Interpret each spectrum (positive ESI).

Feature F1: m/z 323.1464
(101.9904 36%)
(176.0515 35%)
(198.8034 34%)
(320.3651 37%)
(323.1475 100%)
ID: Best ion formula, uncertain: C15H24NaO6+. Another ion of the same compound would help confirm this. Much of the strong signal is not assigned to this ion. The spectrum may be mixed. RT = 4.8 min CE 30.

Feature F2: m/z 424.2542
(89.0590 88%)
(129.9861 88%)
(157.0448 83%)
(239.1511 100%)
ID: Best ion formula, uncertain: C19H38NO9+. Another ion of the same compound would help confirm this. The spectrum may be mixed. RT = 4.8 min CE 30.

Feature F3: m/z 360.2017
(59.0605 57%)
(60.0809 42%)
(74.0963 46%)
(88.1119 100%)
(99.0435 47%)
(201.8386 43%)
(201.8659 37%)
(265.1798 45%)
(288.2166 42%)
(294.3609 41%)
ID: Best ion formula, uncertain: C17H30NO7+. Another ion of the same compound would help confirm this. The spectrum may be mixed. RT = 4.8 min CE 30.
Annotated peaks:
  m/z 288.2166 C15H30NO4+
  m/z 265.1798 C16H25O3+
  m/z 99.0435 C5H7O2+
  m/z 88.1119 C5H14N+
  m/z 74.0963 C4H12N+
  m/z 60.0809 C3H10N+

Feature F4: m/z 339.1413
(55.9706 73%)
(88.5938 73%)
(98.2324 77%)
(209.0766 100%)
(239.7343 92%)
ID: Ion formula C15H24NaO7+; adduct and structure open. Another ion of the same compound would help confirm this. Much of the strong signal is not assigned to this ion. The spectrum may be mixed. RT = 4.8 min CE 30.

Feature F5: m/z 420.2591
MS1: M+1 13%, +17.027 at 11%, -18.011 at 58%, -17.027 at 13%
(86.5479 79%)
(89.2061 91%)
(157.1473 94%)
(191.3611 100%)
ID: Best ion formula, uncertain: C20H38NO8+. A better scan would help confirm this. Much of the strong signal is not assigned to this ion. RT = 4.8 min CE 30.

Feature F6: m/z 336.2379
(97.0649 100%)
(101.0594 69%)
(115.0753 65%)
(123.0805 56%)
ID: Best ion formula, uncertain: C16H34NO6+. The spectrum may be mixed. RT = 4.8 min CE 30.
Annotated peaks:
  m/z 123.0805 C8H11O+
  m/z 115.0753 C6H11O2+
  m/z 101.0594 C5H9O2+
  m/z 97.0649 C6H9O+

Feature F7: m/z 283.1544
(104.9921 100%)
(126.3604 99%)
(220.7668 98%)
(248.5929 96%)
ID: Best ion formula, uncertain: C15H23O5+. A better scan would help confirm this. Much of the strong signal is not assigned to this ion. The spectrum may be mixed. RT = 4.8 min CE 30.

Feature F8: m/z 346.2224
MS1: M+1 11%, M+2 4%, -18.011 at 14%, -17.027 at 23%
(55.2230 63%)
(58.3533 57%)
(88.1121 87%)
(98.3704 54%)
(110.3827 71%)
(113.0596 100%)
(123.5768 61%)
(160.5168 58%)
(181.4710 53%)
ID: Best ion formula, uncertain: C17H32NO6+. A better scan would help confirm this. Much of the strong signal is not assigned to this ion. RT = 4.8 min CE 30.

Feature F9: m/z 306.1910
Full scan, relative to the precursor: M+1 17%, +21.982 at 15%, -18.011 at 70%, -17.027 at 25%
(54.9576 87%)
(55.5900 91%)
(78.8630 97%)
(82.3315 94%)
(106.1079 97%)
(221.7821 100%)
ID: Ion formula C14H28NO6+; adduct and structure open. A better scan would help confirm this. Much of the strong signal is not assigned to this ion. RT = 4.8 min CE 30.

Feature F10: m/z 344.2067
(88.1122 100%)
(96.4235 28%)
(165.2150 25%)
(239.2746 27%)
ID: Best ion formula, uncertain: C17H30NO6+. The spectrum may be mixed. RT = 4.8 min CE 30.
Annotated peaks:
  m/z 88.1122 C5H14N+

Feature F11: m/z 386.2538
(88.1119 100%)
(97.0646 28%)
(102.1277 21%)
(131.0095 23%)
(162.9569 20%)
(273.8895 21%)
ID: Best ion formula, uncertain: C20H36NO6+. A better scan would help confirm this. The spectrum may be mixed. RT = 4.8 min CE 30.
Annotated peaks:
  m/z 102.1277 C6H16N+
  m/z 97.0646 C6H9O+
  m/z 88.1119 C5H14N+

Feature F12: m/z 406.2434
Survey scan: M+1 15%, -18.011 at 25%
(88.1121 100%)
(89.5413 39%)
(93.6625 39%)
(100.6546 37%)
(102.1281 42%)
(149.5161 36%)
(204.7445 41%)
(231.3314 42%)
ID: Best ion formula, uncertain: C19H36NO8+. A better scan would help confirm this. Much of the strong signal is not assigned to this ion. RT = 4.8 min CE 30.

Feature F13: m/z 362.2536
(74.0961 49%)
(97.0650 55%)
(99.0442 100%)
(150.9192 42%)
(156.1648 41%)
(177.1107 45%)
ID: Ion formula C18H36NO6+; adduct and structure open. A better scan would help confirm this. The spectrum may be mixed. RT = 4.8 min CE 30.
Annotated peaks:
  m/z 99.0442 C5H7O2+
  m/z 97.0650 C6H9O+
  m/z 74.0961 C4H12N+

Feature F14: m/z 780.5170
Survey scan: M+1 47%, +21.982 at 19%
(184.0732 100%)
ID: Tentatively the lipid PS 37:4 (C43H76NO10P, [M+H-H2O]+). RT = 4.8 min CE 30.
Annotated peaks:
  m/z 184.0732 C5H15NO4P+

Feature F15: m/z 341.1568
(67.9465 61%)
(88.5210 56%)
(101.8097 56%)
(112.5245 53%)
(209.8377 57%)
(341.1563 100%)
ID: Best ion formula, uncertain: C15H26NaO7+. A better scan would help confirm this. Much of the strong signal is not assigned to this ion. The spectrum may be mixed. RT = 4.8 min CE 30.

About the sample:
Sample origin: Caenorhabditis elegans
Acquired on: Thermo Orbitrap ID-X Tribrid
This injection: medium: NGM plates with OP50, 51 mM NaCl; time: day 1 adult; genotype: wild type; method: positive mode lipidomics, C18; material: whole worms (day 1 adults); sample source: C.Elegans tissue
Data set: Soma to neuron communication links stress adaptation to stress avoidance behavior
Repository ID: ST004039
